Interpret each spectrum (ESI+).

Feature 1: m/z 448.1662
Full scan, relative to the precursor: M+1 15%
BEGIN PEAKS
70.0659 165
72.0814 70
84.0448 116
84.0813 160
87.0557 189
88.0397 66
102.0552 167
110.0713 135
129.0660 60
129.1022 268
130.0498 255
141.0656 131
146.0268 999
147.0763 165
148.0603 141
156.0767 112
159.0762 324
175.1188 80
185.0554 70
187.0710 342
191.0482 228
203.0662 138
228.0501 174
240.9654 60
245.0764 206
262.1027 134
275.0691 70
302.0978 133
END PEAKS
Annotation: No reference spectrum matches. Candidate ion formulas, none certain: C18H31N3O6PS+ 0.31. Fragments with one fitting formula: 159.0762 C6H11N2O3+, 156.0767 C6H10N3O2+, 147.0763 C5H11N2O3+, 141.0656 C6H9N2O2+, 130.0498 C5H8NO3+, 129.1022 C6H13N2O+, 129.0660 C5H9N2O2+, 110.0713 C5H8N3+, 102.0552 C4H8NO2+, 88.0397 C3H6NO2+, 87.0557 C3H7N2O+, 84.0813 C5H10N+, 84.0448 C4H6NO+, 72.0814 C4H10N+. Elutes at 686 s. CE 30.

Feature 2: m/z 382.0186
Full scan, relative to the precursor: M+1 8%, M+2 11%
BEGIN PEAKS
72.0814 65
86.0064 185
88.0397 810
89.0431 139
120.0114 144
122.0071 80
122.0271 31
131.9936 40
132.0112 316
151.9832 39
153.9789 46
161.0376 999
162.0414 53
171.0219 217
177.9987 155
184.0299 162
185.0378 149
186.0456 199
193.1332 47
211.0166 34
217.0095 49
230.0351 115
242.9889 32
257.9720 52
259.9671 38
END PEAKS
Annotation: Ion formula probably C11H16N3O6S3+. This ion alone may not settle the call. Estimated probability 0.71. Elutes at 687 s. CE 30.
Fragment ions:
  257.9720 C9H8NO2S3+
  230.0351 C8H10N2O4S+•
  217.0095 C7H9N2O2S2+
  186.0456 C7H10N2O2S+•
  185.0378 C7H9N2O2S+
  184.0299 C7H8N2O2S+•
  177.9987 C5H8NO2S2+
  171.0219 C6H7N2O2S+
  161.0376 C5H9N2O2S+
  153.9789 C6H4NS2+
  132.0112 C4H6NO2S+
  120.0114 C3H6NO2S+
  88.0397 C3H6NO2+
  86.0064 C3H4NS+
  72.0814 C4H10N+

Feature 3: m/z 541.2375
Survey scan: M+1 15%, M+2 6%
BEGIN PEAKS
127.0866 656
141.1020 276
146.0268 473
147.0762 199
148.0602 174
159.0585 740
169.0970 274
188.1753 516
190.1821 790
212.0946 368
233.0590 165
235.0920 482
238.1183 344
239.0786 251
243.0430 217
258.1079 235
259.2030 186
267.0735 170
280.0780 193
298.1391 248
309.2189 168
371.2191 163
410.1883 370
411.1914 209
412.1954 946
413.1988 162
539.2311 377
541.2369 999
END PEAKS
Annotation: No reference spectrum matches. No formula scored well. Losses from the precursor: C5H7NO3 to 412.1954. Fragments with one fitting formula: 147.0762 C5H11N2O3+, 141.1020 C7H13N2O+, 127.0866 C6H11N2O+. Elutes at 688 s. CE 30.

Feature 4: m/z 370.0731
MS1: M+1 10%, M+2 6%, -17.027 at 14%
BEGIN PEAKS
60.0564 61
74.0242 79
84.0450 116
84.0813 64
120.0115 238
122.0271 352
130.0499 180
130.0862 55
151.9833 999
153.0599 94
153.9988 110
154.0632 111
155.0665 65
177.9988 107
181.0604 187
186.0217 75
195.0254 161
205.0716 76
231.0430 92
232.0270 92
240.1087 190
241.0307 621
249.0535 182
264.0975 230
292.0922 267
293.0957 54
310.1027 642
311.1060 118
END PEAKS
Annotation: [M+H]+ of C11H19N3O7S2; best candidate, uncertain: NC(CCC(=O)NC(CSSCC(N)C(=O)O)C(=O)O)C(=O)O. Estimated probability 0.55. Elutes at 689 s. CE 30.
Fragment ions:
  249.0535 C8H13N2O5S+
  241.0307 C6H13N2O4S2+
  240.1087 C8H18NO7+
  232.0270 C8H10NO5S+
  231.0430 C8H11N2O4S+
  186.0217 C7H8NO3S+
  181.0604 C8H9N2O3+
  155.0665 C3H11N2O5+
  154.0632 C8H10O3+•
  130.0862 C6H12NO2+
  130.0499 C5H8NO3+
  122.0271 C3H8NO2S+
  120.0115 C3H6NO2S+
  84.0813 C5H10N+
  84.0450 C4H6NO+
  74.0242 C2H4NO2+
Structure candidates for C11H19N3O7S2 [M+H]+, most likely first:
  55% NC(CCC(=O)NC(CSSCC(N)C(=O)O)C(=O)O)C(=O)O
  45% none of these

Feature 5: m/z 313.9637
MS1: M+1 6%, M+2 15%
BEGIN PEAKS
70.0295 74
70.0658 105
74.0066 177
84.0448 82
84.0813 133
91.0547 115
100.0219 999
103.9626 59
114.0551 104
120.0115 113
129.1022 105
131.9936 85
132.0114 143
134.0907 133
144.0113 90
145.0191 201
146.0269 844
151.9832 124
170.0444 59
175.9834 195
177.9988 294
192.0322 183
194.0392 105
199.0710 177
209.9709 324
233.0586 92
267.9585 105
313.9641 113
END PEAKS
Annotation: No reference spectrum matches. Candidate ion formulas, none certain: C7H8NO9S2+ 0.88. The first would be C7H7NO9S2 as [M+H]+. Assuming C7H8NO9S2+: main product ions: 267.9585 C6H6NO7S2+, 209.9709 C4H4NO7S+, 170.0444 C7H8NO4+, 146.0269 C5H8NO2S+, 144.0113 C5H6NO2S+, 132.0114 C4H6NO2S+, 120.0115 C3H6NO2S+, 114.0551 C5H8NO2+, 103.9626 C2H2NS2+, 100.0219 C4H6NS+, 91.0547 C7H7+, 84.0448 C4H6NO+, 74.0066 C2H4NS+, 70.0658 C4H8N+, 70.0295 C3H4NO+. Losses from the precursor: CH2O2 to 267.9585. Elutes at 689 s. CE 30.

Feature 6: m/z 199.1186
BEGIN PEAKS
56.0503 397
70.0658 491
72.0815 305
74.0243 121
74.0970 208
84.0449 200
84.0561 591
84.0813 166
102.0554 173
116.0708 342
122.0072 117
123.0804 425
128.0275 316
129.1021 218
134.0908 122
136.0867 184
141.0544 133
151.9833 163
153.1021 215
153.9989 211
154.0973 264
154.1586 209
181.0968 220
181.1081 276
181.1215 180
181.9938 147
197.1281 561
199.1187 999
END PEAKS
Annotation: C8H15N4O2+; most likely C8H14N4O2 as [M+H]+. No structure assigned. Class: Carboxylic acids and derivatives. Estimated probability 0.84. Elutes at 689 s. CE 30.
Fragment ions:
  199.1187 C8H15N4O2+ precursor
  181.1081 C8H13N4O+
  154.0973 C7H12N3O+
  141.0544 C5H7N3O2+•
  136.0867 C7H10N3+
  129.1021 C6H13N2O+
  116.0708 C5H10NO2+
  102.0554 C4H8NO2+
  84.0813 C5H10N+
  84.0561 C3H6N3+
  84.0449 C4H6NO+
  74.0970 C4H12N+
  74.0243 C2H4NO2+
  72.0815 C4H10N+
  70.0658 C4H8N+
  56.0503 C3H6N+
Structure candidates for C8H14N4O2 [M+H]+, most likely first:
  43% 2-amino-5-(1H-imidazol-2-ylamino)pentanoic acid, NC(CCCNc1ncc[nH]1)C(=O)O
  7% 2-amino-5-(2-aminoimidazol-1-yl)pentanoic acid, Nc1nccn1CCCC(N)C(=O)O
  50% none of these

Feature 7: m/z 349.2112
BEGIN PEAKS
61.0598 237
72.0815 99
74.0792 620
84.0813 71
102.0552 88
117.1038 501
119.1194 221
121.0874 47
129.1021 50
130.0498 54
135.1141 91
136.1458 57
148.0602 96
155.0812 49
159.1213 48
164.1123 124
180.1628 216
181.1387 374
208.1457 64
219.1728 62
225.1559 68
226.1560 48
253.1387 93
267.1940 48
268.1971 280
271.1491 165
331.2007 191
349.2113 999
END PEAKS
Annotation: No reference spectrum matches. No formula scored well. Losses from the precursor: H2O to 331.2007. Fragments with one fitting formula: 130.0498 C5H8NO3+, 129.1021 C6H13N2O+, 102.0552 C4H8NO2+, 84.0813 C5H10N+, 72.0815 C4H10N+. Elutes at 689 s. CE 30.

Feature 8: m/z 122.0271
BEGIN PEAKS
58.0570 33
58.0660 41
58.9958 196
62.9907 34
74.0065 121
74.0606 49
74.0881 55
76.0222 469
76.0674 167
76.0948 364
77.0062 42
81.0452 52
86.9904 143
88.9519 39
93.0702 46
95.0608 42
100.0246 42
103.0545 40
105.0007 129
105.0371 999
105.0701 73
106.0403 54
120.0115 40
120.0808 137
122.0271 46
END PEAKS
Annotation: Ion formula probably C3H8NO2S+. May be an in-source fragment. The spectrum may be mixed. Elutes at 690 s. CE 30.

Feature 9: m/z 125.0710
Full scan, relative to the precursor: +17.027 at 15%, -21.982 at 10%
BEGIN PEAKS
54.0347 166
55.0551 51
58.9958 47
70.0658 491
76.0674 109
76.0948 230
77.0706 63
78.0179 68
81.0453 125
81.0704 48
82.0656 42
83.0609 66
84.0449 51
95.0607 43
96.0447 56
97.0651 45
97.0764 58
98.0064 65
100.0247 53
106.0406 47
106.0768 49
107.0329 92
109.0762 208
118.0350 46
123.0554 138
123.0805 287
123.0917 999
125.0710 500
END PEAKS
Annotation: Composition C6H9N2O+; not identified further. May be an in-source fragment. Elutes at 693 s. CE 30.

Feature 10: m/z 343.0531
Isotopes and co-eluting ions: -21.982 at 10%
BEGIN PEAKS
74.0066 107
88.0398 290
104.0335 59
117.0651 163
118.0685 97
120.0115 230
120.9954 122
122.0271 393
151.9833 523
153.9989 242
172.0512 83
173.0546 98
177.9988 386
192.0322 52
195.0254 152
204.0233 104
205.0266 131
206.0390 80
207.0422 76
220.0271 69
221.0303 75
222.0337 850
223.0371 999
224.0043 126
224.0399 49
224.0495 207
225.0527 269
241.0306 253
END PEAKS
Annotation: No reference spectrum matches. No formula scored well. Fragments with one fitting formula: 88.0398 C3H6NO2+. Elutes at 693 s. CE 30.

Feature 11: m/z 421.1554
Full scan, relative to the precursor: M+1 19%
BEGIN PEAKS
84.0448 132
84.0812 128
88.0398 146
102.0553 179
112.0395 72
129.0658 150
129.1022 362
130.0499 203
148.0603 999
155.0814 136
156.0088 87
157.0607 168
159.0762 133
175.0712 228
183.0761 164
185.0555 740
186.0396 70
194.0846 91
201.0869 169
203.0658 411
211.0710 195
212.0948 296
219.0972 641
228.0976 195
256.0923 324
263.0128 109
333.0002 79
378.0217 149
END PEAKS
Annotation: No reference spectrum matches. Candidate ion formulas, none certain: C15H25N4O10+ 0.20. Fragments with one fitting formula: 159.0762 C6H11N2O3+, 157.0607 C6H9N2O3+, 155.0814 C7H11N2O2+, 130.0499 C5H8NO3+, 129.1022 C6H13N2O+, 129.0658 C5H9N2O2+, 112.0395 C5H6NO2+, 102.0553 C4H8NO2+, 88.0398 C3H6NO2+, 84.0812 C5H10N+, 84.0448 C4H6NO+. Elutes at 696 s. CE 30.

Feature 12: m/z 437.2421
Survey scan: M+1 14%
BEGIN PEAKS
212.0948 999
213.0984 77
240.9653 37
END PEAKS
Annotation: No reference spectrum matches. Candidate ion formulas, none certain: C18H37N4O6S+ 0.17. Elutes at 697 s. CE 30.

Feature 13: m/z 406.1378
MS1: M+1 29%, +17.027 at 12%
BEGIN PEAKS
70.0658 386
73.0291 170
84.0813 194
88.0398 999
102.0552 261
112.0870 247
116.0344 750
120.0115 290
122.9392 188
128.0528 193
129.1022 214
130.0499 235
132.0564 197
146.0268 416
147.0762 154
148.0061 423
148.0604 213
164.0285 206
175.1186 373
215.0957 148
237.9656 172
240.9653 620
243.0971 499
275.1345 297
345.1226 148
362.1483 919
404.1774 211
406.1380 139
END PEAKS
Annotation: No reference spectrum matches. No formula scored well. Losses from the precursor: CO2 to 362.1483. Fragments with one fitting formula: 147.0762 C5H11N2O3+, 130.0499 C5H8NO3+, 129.1022 C6H13N2O+, 116.0344 C4H6NO3+, 112.0870 C5H10N3+, 102.0552 C4H8NO2+, 88.0398 C3H6NO2+, 84.0813 C5H10N+, 73.0291 C3H5O2+, 70.0658 C4H8N+. Elutes at 698 s. CE 30.

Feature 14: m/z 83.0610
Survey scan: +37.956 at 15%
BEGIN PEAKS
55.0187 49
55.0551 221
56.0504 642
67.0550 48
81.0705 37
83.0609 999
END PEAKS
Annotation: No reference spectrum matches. No formula scored well. Losses from the precursor: HCN to 56.0504. Elutes at 699 s. CE 30.

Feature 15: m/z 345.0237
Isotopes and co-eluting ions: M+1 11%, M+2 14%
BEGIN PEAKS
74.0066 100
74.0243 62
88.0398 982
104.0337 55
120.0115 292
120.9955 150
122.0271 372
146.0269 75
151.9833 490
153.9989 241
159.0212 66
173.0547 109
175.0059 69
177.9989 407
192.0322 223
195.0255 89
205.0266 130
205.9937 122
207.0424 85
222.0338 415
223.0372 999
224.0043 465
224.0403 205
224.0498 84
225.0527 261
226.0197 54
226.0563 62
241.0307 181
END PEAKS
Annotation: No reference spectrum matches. Candidate ion formulas, none certain: C14H9ClF3N2O3+ 0.32. Fragments with one fitting formula: 104.0337 C3H6NO3+, 88.0398 C3H6NO2+, 74.0243 C2H4NO2+. Elutes at 699 s. CE 30.

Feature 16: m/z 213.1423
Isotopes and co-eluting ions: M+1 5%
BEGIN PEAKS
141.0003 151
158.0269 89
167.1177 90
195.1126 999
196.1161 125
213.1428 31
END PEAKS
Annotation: Composition C10H18N3O2+; not identified further. What was isolated is the M+1 isotope of that ion. Estimated probability 0.91. Elutes at 699 s. CE 30.

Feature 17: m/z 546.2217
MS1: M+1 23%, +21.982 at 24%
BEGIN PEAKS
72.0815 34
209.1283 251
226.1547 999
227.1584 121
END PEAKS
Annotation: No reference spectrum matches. Candidate ion formulas, none certain: C31H33FN3O3S+ 0.44. Elutes at 700 s. CE 30.

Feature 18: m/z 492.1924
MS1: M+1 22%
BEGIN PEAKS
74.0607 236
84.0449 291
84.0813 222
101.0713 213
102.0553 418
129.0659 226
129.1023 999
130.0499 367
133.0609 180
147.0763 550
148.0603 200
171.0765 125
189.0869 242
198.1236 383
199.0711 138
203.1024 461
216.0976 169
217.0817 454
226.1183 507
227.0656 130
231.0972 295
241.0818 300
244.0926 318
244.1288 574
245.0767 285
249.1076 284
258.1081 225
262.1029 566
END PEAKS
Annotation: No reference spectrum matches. Candidate ion formulas, none certain: C18H30N5O11+ 0.28. Fragments with one fitting formula: 171.0765 C7H11N2O3+, 147.0763 C5H11N2O3+, 130.0499 C5H8NO3+, 129.1023 C6H13N2O+, 129.0659 C5H9N2O2+, 102.0553 C4H8NO2+, 101.0713 C4H9N2O+, 84.0813 C5H10N+, 84.0449 C4H6NO+, 74.0607 C3H8NO+. Elutes at 700 s. CE 30.

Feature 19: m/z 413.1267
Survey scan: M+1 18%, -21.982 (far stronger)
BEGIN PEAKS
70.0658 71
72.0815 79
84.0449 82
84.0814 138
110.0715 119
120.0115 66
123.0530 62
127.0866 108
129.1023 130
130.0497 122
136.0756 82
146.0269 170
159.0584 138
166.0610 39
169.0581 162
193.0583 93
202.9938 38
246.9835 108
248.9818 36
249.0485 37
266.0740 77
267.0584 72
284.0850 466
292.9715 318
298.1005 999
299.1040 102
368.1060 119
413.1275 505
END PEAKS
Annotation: Ion formula probably C14H22N4NaO9+. This ion alone may not settle the call. Estimated probability 0.74. Elutes at 700 s. CE 30.
Fragment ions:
  413.1275 C14H22N4NaO9+ precursor
  368.1060 C13H19N3NaO8+
  298.1005 C10H17N3NaO6+
  284.0850 C9H15N3NaO6+
  266.0740 C9H13N3NaO5+
  193.0583 C7H10N2NaO3+
  169.0581 C5H10N2NaO3+
  136.0756 C8H10NO+
  130.0497 C5H8NO3+
  129.1023 C6H13N2O+
  127.0866 C6H11N2O+
  123.0530 C4H8N2NaO+
  110.0715 C5H8N3+
  84.0814 C5H10N+
  84.0449 C4H6NO+
  72.0815 C4H10N+
  70.0658 C4H8N+

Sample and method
Organism or sample type: Mus musculus gut microbiota
Acquired on: Thermo Q Exactive Orbitrap
Treatment: 13C-inulin
Method: HILIC positive mode
Dose: 4 g/L
Material: culture medium of fecal microbiota
Time: 24 h
This injection: chromatography: HILIC; SeQuant ZIC-HILIC (150 x 2.1mm, 5um)
Title: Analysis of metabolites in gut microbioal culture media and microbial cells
